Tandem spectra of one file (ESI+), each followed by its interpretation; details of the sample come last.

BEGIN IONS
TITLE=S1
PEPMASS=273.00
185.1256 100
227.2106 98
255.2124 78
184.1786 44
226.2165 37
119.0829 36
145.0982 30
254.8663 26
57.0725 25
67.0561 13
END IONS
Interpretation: Reads as inorganic or metal-containing ion. This scan alone may not settle the call. Estimated probability 0.78. Eluted at 844 s.

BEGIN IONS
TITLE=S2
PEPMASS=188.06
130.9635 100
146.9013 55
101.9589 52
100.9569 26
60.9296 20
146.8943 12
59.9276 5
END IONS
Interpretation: Reads as inorganic or metal-containing ion. This scan alone may not settle the call. Estimated probability 0.78. Eluted at 845 s.

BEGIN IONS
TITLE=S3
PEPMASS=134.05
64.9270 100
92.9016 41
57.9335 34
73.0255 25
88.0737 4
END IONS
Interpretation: Reads as inorganic or metal-containing ion. Estimated probability 0.80. Eluted at 845 s.

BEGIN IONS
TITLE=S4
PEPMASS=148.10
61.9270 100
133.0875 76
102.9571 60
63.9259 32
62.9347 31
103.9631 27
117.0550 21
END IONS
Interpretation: Reads as inorganic or metal-containing ion. This scan alone may not settle the call. Estimated probability 0.78. Eluted at 845 s.

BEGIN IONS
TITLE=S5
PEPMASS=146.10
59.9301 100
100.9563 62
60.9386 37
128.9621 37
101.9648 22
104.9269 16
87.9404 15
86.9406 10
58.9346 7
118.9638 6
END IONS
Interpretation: Reads as inorganic or metal-containing ion. Estimated probability 0.80. Eluted at 845 s.

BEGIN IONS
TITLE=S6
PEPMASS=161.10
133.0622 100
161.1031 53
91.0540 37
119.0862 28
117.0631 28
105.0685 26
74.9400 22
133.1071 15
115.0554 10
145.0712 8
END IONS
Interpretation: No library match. No formula scored well. Eluted at 846 s.

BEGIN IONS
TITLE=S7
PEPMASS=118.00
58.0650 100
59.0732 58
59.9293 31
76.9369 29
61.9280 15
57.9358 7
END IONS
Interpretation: Reads as inorganic or metal-containing ion. This scan alone may not settle the call. Estimated probability 0.77. Eluted at 846 s.

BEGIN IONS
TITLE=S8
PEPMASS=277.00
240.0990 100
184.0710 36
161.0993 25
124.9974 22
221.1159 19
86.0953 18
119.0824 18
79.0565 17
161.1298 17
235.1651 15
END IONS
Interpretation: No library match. No formula scored well. Eluted at 846 s.

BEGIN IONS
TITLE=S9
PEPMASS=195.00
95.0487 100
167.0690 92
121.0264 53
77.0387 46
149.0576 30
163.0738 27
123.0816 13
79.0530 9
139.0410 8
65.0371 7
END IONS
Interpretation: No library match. No formula scored well. Eluted at 846 s.

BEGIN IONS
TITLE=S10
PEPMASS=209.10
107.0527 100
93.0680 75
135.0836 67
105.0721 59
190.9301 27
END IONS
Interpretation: Reads as inorganic or metal-containing ion. This scan alone may not settle the call. Estimated probability 0.78. Eluted at 846 s.

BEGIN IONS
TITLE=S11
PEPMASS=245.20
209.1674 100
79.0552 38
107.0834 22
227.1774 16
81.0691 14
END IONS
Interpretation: Reads as inorganic or metal-containing ion. This scan alone may not settle the call. Estimated probability 0.78. Eluted at 847 s.

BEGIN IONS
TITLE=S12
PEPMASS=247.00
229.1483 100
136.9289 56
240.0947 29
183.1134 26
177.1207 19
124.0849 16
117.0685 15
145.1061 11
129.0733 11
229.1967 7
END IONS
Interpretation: Reads as inorganic or metal-containing ion. This scan alone may not settle the call. Estimated probability 0.78. Eluted at 847 s.

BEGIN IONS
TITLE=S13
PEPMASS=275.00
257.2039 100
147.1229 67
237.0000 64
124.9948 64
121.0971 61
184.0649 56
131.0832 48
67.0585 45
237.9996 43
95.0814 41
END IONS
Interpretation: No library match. No formula scored well. Eluted at 847 s.

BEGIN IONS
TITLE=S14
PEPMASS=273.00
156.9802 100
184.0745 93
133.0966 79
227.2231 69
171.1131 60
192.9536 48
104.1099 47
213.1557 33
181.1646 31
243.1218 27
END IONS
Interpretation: Reads as inorganic or metal-containing ion. This scan alone may not settle the call. Estimated probability 0.78. Eluted at 847 s.

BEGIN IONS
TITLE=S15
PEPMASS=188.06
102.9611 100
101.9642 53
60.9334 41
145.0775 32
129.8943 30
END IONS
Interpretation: Reads as inorganic or metal-containing ion. This scan alone may not settle the call. Estimated probability 0.78. Eluted at 847 s.

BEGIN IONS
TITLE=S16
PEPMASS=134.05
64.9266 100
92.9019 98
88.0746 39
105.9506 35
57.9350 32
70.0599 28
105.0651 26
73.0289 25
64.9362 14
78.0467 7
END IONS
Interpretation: Reads as inorganic or metal-containing ion. Estimated probability 0.80. Eluted at 848 s.

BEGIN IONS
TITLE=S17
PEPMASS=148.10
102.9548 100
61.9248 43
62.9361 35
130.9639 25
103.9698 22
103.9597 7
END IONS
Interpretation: Reads as inorganic or metal-containing ion. Estimated probability 0.80. Eluted at 848 s.

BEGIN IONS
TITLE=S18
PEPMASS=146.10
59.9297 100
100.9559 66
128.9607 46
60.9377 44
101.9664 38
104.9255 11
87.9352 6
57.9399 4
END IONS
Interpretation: Reads as inorganic or metal-containing ion. Estimated probability 0.80. Eluted at 848 s.

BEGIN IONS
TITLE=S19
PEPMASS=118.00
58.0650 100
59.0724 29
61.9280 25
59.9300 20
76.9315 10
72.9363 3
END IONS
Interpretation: Reads as inorganic or metal-containing ion. This scan alone may not settle the call. Estimated probability 0.78. Eluted at 848 s.

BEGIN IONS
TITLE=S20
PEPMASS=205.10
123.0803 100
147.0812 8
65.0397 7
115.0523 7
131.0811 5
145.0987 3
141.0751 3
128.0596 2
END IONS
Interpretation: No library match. No formula scored well. Small ions: 131.0811 C5H11N2O2+. Eluted at 849 s.

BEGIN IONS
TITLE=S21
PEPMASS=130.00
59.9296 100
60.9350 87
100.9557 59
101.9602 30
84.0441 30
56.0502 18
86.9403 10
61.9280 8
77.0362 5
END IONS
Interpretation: Reads as inorganic or metal-containing ion. Estimated probability 0.80. Eluted at 849 s.

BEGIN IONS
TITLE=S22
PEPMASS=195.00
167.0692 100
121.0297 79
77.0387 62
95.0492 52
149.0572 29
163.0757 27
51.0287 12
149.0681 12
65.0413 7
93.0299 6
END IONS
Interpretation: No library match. No formula scored well. Eluted at 849 s.

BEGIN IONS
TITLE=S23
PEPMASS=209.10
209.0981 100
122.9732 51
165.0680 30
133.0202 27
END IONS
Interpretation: Reads as inorganic or metal-containing ion. This scan alone may not settle the call. Estimated probability 0.78. Eluted at 849 s.

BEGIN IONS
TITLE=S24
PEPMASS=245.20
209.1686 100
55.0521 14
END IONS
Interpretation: Reads as inorganic or metal-containing ion. This scan alone may not settle the call. Estimated probability 0.78. Eluted at 849 s.

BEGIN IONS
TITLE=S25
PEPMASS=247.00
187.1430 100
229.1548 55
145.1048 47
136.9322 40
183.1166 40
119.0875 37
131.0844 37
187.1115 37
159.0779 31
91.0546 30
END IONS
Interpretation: Reads as inorganic or metal-containing ion. This scan alone may not settle the call. Estimated probability 0.78. Eluted at 849 s.

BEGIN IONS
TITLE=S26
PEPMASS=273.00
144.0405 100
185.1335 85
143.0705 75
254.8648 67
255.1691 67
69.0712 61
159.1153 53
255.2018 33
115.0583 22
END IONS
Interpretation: Reads as inorganic or metal-containing ion. This scan alone may not settle the call. Estimated probability 0.78. Eluted at 849 s.

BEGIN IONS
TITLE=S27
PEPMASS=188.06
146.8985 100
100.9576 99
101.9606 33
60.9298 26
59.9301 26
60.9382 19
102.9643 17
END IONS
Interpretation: Reads as inorganic or metal-containing ion. Estimated probability 0.80. Eluted at 850 s.

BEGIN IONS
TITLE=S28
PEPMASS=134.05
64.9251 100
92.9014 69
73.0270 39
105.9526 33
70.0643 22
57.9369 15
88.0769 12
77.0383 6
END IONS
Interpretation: Reads as inorganic or metal-containing ion. Estimated probability 0.80. Eluted at 850 s.

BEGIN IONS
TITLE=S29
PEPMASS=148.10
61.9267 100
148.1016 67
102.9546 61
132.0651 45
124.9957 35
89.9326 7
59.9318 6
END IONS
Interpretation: Reads as inorganic or metal-containing ion. This scan alone may not settle the call. Estimated probability 0.78. Eluted at 850 s.

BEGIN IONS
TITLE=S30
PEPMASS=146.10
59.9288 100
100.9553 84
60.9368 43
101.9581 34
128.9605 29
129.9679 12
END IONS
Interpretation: Reads as inorganic or metal-containing ion. Estimated probability 0.80. Eluted at 851 s.

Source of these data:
Sample origin: Mus musculus
Instrument: ABI Sciex 5600 TripleTOF
Preparation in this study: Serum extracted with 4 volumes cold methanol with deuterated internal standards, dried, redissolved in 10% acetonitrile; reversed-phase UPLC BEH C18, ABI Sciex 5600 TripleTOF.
Sample: treatment: none (chow diet); genotype: Ahr heterozygous (Ahr+/-); material: serum; chromatography: Reversed phase; ACQUITY UPLC BEH C18 (100 x 2.1mm,1.7um)
Project: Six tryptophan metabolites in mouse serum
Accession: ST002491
